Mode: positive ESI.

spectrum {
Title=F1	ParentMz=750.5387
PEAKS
95.0911	52
96.0942	38
109.1076	45
120.9701	60 C2H2O4P+
125.0036	37
146.9819	70
164.0103	120 C4H7NO4P+
184.0753	1000
185.0775	81
447.2887	40
568.5070	135
569.5024	85
587.5351	60
588.5408	54 C38H70NO3+ loss of C5H7O4P
605.5355	120
606.5449	78
609.5221	47
610.5339	38
692.4948	43
693.4973	47
707.4902	53
748.5322	43
}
C43H77NO7P+; most likely C43H76NO7P as [M+H]+. No structure assigned. RT = 484 s

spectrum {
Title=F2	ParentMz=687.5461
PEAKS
123.1270	36
125.0910	37
133.1055	41
184.0752	243 C5H15NO4P+
206.1929	1000 C14H24N+
207.1940	100
208.2137	75
217.2006	42
234.2236	543 C16H28N+
235.2326	67
308.3235	40
336.3256	45 C22H42NO+
364.3583	52 C24H46NO+
402.3783	59 C27H48NO+
528.4630	48
528.5119	242
529.5103	191
530.5134	81
546.5250	45 C36H68NO2+ loss of C2H8NO4P
548.5423	44 C36H70NO2+ loss of C2H6NO4P
549.4850	59
685.4432	42
}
Probably PE-Cer 36:2;O2, C38H75N2O6P, as [M+H]+. RT = 484 s

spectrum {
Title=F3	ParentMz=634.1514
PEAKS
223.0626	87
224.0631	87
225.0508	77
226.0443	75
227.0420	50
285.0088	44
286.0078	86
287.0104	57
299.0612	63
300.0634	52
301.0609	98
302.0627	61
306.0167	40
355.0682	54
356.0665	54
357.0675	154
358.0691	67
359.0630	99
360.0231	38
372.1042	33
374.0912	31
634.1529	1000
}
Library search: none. Formula candidates: C25H33NO16P+ (100% of fragment height). RT = 493 s

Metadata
Mass spectrometer: impact
Study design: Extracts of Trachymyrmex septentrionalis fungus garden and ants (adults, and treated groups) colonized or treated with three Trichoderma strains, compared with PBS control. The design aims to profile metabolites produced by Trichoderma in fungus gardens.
Run type: blank
Project: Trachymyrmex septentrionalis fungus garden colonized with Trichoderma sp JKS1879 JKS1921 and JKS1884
Tags: Fungus garden, Trichoderma
Accession: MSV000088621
